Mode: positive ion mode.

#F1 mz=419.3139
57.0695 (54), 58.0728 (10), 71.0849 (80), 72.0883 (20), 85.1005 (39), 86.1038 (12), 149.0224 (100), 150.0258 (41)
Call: By mass alone: 85.1005 C6H13+, 71.0849 C5H11+, 57.0695 C4H9+. Ranked ion formulas (unconfirmed): C26H43O4+ (54% of fragment height). The first would be C26H42O4 as [M+H]+. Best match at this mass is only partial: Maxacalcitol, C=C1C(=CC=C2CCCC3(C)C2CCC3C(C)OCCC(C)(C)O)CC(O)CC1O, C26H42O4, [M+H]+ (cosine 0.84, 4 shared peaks). tR 15.4 min.

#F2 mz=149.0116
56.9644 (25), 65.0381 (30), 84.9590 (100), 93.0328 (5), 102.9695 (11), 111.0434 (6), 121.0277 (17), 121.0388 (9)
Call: Reads as calcium adduct ion (CaC3H9O4+). This scan alone may not settle the call. tR 15.4 min.

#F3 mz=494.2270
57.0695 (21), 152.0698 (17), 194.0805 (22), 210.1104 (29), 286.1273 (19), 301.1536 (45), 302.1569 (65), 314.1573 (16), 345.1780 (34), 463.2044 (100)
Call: Best ion formula, uncertain: C27H32N3O6+. This scan alone may not settle the call. tR 15.4 min.

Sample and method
Sample origin: Homo sapiens
Instrument: Orbitrap Fusion Lumos
Study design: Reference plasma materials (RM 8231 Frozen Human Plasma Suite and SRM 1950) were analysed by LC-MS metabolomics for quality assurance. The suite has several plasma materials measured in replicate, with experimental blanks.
Material: plasma (NIST SRM 1950)
Method: C18 HSS T3, positive mode
Extract: cold ethanol protein precipitation
Project: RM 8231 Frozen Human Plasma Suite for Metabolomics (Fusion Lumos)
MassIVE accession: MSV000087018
